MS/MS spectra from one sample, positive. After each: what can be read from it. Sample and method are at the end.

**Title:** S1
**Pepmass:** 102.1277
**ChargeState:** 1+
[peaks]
41.039 4 [C3H5+ loss of C3H11N]
43.055 4
44.050 12 [C2H6N+ loss of C4H10]
45.034 3
46.065 24 [C2H8N+ loss of C4H8]
55.934 2
55.957 2
58.065 100 [C3H8N+ loss of C3H8]
60.081 4
72.081 12 [C4H10N+ loss of C2H6]
73.938 3
74.096 30 [C4H12N+ loss of C2H4]
84.938 3
102.127 31 [precursor]
END
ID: Likely Triethylamine, CCN(CC)CC (C6H15N, [M+H]+). Class: Organonitrogen compounds. Confidence 0.80.
Possible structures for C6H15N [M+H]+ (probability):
- 0.80 Triethylamine, CCN(CC)CC
- 0.20 something else

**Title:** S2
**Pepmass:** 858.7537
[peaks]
46.066 3
81.071 4 [C6H9+]
89.059 3
93.070 4 [C7H9+]
165.092 3
313.270 3
347.230 3
430.377 3
502.953 3
561.489 4 [C36H65O4+]
599.501 3 [C39H67O4+]
600.511 4 [C39H68O4+•]
799.512 2
858.751 100 [precursor]
END
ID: Best ion formula, uncertain: C54H100NO6+. Class: Glycerolipids. Confidence 0.80.

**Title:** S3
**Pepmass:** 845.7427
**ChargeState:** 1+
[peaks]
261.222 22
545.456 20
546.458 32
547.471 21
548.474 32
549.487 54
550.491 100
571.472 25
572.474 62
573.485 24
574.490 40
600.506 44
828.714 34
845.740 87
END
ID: Losses from the precursor: NH3 to 828.714. No formula scored well. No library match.

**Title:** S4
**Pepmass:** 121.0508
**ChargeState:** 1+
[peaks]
43.029 3
52.018 5 [C3H2N+ loss of C2H3N3]
67.029 17 [C3H3N2+ loss of C2H2N2]
67.051 1
69.045 1
91.054 1
92.900 1
94.040 60 [C4H4N3+ loss of HCN]
104.023 1
121.051 100 [precursor]
END
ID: Likely Purine, c1ncc2nc[nH]c2n1 (C5H4N4, [M+H]+). Confidence 0.86.
Possible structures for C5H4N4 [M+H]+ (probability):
- 0.86 Purine, c1ncc2nc[nH]c2n1
- 0.14 something else

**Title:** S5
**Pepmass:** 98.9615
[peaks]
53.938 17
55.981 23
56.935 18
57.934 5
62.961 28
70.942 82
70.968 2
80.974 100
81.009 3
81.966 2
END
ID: Reads as inorganic or metal-containing ion. Confidence 0.80.

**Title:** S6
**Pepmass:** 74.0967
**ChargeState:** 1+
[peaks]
44.050 20 [C2H6N+ loss of C2H6]
45.058 3
46.065 100 [C2H8N+ loss of C2H4]
74.096 13 [precursor]
END
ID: Composition C4H12N+; not identified further. May be an in-source fragment. Confidence 0.98.

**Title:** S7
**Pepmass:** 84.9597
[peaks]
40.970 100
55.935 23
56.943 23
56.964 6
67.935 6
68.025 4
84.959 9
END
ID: Reads as inorganic or metal-containing ion. Confidence 0.80.

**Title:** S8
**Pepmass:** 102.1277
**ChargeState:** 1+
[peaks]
41.039 9 [C3H5+ loss of C3H11N]
44.050 18 [C2H6N+ loss of C4H10]
46.031 3
46.065 40 [C2H8N+ loss of C4H8]
52.939 3
55.957 2
56.935 3
57.070 10 [C4H9+ loss of C2H7N]
57.935 4
58.065 100 [C3H8N+ loss of C3H8]
67.935 2
72.081 16 [C4H10N+ loss of C2H6]
74.096 36 [C4H12N+ loss of C2H4]
102.128 37 [precursor]
END
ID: Likely Triethylamine, CCN(CC)CC (C6H15N, [M+H]+). Class: Organonitrogen compounds. Confidence 0.80.
Possible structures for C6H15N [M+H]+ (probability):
- 0.80 Triethylamine, CCN(CC)CC
- 0.20 something else

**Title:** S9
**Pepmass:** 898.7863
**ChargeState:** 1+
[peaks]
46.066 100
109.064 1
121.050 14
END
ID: Best ion formula, uncertain: C57H104NO6+. Confidence 0.78.

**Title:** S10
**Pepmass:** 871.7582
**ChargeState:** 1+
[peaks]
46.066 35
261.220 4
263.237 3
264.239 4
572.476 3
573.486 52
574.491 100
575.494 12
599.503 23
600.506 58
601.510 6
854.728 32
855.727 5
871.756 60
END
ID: Composition C55H100NO6+; not identified further. What was isolated is the M+1 isotope of that ion.

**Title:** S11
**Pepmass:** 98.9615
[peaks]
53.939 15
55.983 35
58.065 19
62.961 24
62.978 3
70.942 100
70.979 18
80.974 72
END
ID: Reads as inorganic or metal-containing ion. Confidence 0.80.

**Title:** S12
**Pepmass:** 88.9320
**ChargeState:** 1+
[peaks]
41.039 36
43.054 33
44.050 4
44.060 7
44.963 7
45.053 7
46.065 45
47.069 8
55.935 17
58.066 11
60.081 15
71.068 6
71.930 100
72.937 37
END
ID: Reads as iron adduct ion (FeHO2+). Confidence 0.97.

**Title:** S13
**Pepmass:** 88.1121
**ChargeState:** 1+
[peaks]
41.039 48 [C3H5+ loss of C2H9N]
43.055 74 [C3H7+ loss of C2H7N]
44.050 18 [C2H6N+ loss of C3H8]
46.066 100 [C2H8N+ loss of C3H6]
55.934 4
55.958 9
58.029 1
58.064 7
59.073 3
59.929 1
60.082 22 [C3H10N+ loss of C2H4]
70.065 1
72.936 3
88.112 21 [precursor]
END
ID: Likely formula C5H13N ([M+H]+, ion C5H14N+). Class: Organonitrogen compounds. Confidence 0.89.
Possible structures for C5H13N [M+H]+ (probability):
- 0.16 N-ethylpropan-1-amine, CCCNCC
- 0.08 N,N-dimethylpropan-1-amine, CCCN(C)C
- 0.04 N-ethylpropan-2-amine, CCNC(C)C
- 0.03 methanidyl-methyl-propan-2-ylazanium, [CH2-][NH+](C)C(C)C
- 0.69 something else

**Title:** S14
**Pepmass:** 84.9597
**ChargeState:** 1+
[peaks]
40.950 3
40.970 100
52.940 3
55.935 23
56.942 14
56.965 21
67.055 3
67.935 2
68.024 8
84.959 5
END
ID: Reads as inorganic or metal-containing ion. Confidence 0.80.

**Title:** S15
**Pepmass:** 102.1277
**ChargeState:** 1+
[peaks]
41.039 6 [C3H5+ loss of C3H11N]
44.050 7 [C2H6N+ loss of C4H10]
46.065 31 [C2H8N+ loss of C4H8]
57.070 6 [C4H9+ loss of C2H7N]
58.066 100 [C3H8N+ loss of C3H8]
59.931 3
72.045 3
72.080 15 [C4H10N+ loss of C2H6]
73.090 3
73.937 3
74.097 39 [C4H12N+ loss of C2H4]
86.059 3
87.066 2
102.127 39 [precursor]
END
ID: Likely Triethylamine, CCN(CC)CC (C6H15N, [M+H]+). Class: Organonitrogen compounds. Confidence 0.80.
Possible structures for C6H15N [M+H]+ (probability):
- 0.80 Triethylamine, CCN(CC)CC
- 0.20 something else

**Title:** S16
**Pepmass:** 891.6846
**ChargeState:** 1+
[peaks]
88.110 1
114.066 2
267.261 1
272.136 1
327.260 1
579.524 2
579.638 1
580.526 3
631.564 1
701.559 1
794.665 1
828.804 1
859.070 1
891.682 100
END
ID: Composition C55H96KO6+; not identified further. This ion alone may not settle the call.

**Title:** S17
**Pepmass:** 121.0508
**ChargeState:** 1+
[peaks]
43.029 2
52.019 9 [C3H2N+ loss of C2H3N3]
55.054 1
65.039 1
67.029 14 [C3H3N2+ loss of C2H2N2]
77.013 1
77.039 1
92.901 2
93.032 1
94.040 69 [C4H4N3+ loss of HCN]
121.051 100 [precursor]
END
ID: Likely Purine, c1ncc2nc[nH]c2n1 (C5H4N4, [M+H]+). Confidence 0.86.
Possible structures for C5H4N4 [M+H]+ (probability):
- 0.86 Purine, c1ncc2nc[nH]c2n1
- 0.14 something else

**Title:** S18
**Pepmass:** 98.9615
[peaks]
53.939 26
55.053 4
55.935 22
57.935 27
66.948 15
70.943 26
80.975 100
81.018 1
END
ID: Reads as inorganic or metal-containing ion. Confidence 0.80.

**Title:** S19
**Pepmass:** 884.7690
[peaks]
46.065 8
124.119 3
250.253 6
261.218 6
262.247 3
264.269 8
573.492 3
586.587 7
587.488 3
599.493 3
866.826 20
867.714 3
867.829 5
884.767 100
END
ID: Best ion formula, uncertain: C56H102NO6+.

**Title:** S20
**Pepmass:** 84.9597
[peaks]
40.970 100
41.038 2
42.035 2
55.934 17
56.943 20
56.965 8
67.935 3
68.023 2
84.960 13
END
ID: Reads as inorganic or metal-containing ion. Confidence 0.80.

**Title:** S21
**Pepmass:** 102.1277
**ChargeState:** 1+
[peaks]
41.039 10 [C3H5+ loss of C3H11N]
44.050 11 [C2H6N+ loss of C4H10]
46.029 2
46.065 37 [C2H8N+ loss of C4H8]
57.070 6 [C4H9+ loss of C2H7N]
57.935 8
58.065 100 [C3H8N+ loss of C3H8]
72.045 2
72.081 10 [C4H10N+ loss of C2H6]
72.935 1
74.096 37 [C4H12N+ loss of C2H4]
83.931 2
87.068 3
102.128 33 [precursor]
END
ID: Likely Triethylamine, CCN(CC)CC (C6H15N, [M+H]+). Class: Organonitrogen compounds. Confidence 0.80.
Possible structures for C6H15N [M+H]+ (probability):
- 0.80 Triethylamine, CCN(CC)CC
- 0.20 something else

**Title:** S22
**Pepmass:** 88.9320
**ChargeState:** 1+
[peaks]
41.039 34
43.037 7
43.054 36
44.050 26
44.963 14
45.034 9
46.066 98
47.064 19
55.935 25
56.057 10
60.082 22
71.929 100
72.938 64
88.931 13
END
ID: Reads as iron adduct ion (FeHO2+). Confidence 0.97.

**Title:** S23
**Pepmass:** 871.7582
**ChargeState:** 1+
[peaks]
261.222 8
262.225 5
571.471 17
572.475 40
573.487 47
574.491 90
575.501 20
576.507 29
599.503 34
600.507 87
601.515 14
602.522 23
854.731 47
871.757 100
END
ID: Composition C55H100NO6+; not identified further. What was isolated is the M+1 isotope of that ion.

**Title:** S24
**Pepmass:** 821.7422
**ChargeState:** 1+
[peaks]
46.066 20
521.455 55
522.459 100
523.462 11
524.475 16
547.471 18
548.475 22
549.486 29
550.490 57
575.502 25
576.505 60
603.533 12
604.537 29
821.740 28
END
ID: Composition C51H98NO6+; not identified further. What was isolated is the M+1 isotope of that ion.

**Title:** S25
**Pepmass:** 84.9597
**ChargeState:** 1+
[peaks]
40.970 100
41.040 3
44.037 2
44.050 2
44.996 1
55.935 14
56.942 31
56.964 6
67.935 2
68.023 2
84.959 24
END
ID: Reads as inorganic or metal-containing ion. Confidence 0.80.

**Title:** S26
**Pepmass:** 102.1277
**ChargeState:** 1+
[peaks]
41.038 12 [C3H5+ loss of C3H11N]
43.055 3
44.049 7 [C2H6N+ loss of C4H10]
46.065 43 [C2H8N+ loss of C4H8]
55.957 3
57.068 3
57.934 6
58.065 100 [C3H8N+ loss of C3H8]
60.080 3
72.081 25 [C4H10N+ loss of C2H6]
73.937 15
74.096 34 [C4H12N+ loss of C2H4]
87.066 2
102.127 49 [precursor]
END
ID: Likely Triethylamine, CCN(CC)CC (C6H15N, [M+H]+). Class: Organonitrogen compounds. Confidence 0.80.
Possible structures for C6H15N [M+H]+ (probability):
- 0.80 Triethylamine, CCN(CC)CC
- 0.20 something else

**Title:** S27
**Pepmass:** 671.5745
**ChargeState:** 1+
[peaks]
57.070 6 [C4H9+]
95.085 8 [C7H11+]
123.117 6 [C9H15+]
135.117 5 [C10H15+]
147.117 10 [C11H15+]
161.133 10 [C12H17+]
175.147 5
219.213 5
243.208 7
287.273 5 [C21H35+]
303.231 12 [C20H31O2+]
369.351 100 [C27H45+]
370.353 9
671.577 20 [precursor]
END
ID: A weak lead: CE 20:5, C47H74O2, [M+H]+. Confidence 0.55.

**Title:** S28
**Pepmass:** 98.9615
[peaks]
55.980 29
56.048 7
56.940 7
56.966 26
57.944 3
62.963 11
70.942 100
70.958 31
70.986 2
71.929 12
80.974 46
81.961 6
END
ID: Reads as inorganic or metal-containing ion. Confidence 0.80.

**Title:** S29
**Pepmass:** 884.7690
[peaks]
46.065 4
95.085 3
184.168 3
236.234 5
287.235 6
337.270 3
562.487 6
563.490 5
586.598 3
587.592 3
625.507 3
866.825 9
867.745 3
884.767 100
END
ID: Best ion formula, uncertain: C56H102NO6+.

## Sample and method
Species: Homo sapiens
MS platform: 6545 Q-TOF LC/MS
Dose: 30 uL injection
Dataset: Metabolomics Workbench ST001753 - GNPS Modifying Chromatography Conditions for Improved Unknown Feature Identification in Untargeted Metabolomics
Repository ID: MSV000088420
